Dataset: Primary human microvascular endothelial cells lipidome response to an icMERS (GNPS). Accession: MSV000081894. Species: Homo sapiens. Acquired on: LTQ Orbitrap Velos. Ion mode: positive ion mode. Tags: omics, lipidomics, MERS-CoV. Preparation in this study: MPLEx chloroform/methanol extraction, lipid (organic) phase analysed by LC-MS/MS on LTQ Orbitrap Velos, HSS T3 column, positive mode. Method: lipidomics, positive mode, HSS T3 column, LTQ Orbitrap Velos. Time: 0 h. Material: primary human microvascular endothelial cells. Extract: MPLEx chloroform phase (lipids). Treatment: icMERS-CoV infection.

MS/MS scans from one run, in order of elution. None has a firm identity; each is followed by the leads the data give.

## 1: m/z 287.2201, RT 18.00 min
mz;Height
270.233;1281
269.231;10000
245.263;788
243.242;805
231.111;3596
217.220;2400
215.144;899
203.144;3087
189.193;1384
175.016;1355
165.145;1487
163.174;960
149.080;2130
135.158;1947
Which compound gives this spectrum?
Tentative composition C16H31O4+. Some main peaks are unassigned, so the spectrum may be mixed.

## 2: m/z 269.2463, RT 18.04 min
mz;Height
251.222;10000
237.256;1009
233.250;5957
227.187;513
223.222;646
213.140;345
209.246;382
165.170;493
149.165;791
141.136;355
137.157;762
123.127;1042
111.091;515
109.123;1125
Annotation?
Tentative composition C17H33O2+. Some main peaks are unassigned, so the spectrum may be mixed.

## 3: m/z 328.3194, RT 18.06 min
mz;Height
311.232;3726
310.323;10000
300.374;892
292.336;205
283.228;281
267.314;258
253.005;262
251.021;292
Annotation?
Composition C20H42NO2+; not identified further. Some main peaks are unassigned, so the spectrum may be mixed.

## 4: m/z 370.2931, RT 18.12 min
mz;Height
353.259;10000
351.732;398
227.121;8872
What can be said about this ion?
Composition C21H40NO4+; not identified further. A better scan would help confirm this.

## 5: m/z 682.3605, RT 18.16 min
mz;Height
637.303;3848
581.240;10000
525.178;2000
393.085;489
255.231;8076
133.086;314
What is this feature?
Mass differences fit C2H7N to 637.303. Formula candidates: C31H56NO15+ (100% of fragment height). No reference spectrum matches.

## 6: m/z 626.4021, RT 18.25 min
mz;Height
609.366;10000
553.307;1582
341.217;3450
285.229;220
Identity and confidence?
Composition C37H56NO7+; not identified further. A better scan would help confirm this.

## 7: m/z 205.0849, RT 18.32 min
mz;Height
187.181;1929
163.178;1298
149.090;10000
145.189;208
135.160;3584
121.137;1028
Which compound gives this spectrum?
Composition C12H13O3+; not identified further. A better scan would help confirm this. Some main peaks are unassigned, so the spectrum may be mixed.

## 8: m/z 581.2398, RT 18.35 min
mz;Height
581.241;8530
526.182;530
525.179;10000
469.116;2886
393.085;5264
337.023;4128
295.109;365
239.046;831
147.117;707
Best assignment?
Mass differences fit C4H8 to 525.179. Fragments with one fitting formula: 147.117 C11H15+. No formula scored well. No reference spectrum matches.

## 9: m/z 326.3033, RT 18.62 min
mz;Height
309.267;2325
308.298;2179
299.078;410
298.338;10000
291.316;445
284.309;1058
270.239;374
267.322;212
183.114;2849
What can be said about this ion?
Composition C20H40NO2+; not identified further.

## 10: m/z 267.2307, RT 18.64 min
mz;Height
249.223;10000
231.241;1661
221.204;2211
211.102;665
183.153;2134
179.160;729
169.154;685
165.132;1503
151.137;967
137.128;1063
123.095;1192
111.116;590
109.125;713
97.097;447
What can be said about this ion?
Tentative composition C17H31O2+.

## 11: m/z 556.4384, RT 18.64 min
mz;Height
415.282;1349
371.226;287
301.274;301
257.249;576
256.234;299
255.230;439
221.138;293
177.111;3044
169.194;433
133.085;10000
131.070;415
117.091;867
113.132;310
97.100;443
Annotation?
Fragments: 255.230 C16H31O2+, 177.111 C8H17O4+, 169.194 C12H25+, 133.085 C6H13O3+, 117.091 C6H13O2+, 97.100 C7H13+. Tentatively Octaethylene glycol monododecyl ether, CCCCCCCCCCCCOCCOCCOCCOCCOCCOCCOCCOCCO or a related isomer (C28H58O9, [M+NH4]+). Class: Organooxygen compounds. (p = 0.53).
Possible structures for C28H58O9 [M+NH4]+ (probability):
Octaethylene glycol monododecyl ether, CCCCCCCCCCCCOCCOCCOCCOCCOCCOCCOCCOCCO: 0.41
other: 0.59

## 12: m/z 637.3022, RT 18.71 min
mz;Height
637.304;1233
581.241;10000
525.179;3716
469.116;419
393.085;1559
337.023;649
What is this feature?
Mass differences fit C4H8 to 581.241. Formula candidates: C29H49O15+ (96% of fragment height); C27H50NaO15+ (100% of fragment height). The first would be C29H48O15 as [M+H]+. If C29H49O15+: assigned ions: 581.241 C25H41O15+, 525.179 C21H33O15+, 393.085 C11H21O15+, 337.023 C7H13O15+. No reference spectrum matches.

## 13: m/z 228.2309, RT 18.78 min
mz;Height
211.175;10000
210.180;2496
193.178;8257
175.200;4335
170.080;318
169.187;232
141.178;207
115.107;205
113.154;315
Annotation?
Tentative composition C14H30NO+. A better scan would help confirm this. Some main peaks are unassigned, so the spectrum may be mixed.

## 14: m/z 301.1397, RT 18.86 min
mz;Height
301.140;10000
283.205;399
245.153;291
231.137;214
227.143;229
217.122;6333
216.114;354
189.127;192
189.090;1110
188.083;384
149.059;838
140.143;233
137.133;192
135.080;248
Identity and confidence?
Tentative composition C16H22NaO4+. The call may need more than this one scan. (p = 0.63).
Possible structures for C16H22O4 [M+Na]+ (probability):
Diisobutyl phthalate, CC(C)COC(=O)c1ccccc1C(=O)OCC(C)C: 0.12
Dibutyl terephthalate, CCCCOC(=O)c1ccc(C(=O)OCCCC)cc1: 0.05
other: 0.83

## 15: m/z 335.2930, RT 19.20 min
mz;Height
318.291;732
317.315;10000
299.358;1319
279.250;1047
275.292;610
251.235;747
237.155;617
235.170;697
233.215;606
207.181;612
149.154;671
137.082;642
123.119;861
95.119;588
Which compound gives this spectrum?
Composition C22H39O2+; not identified further. A better scan would help confirm this.
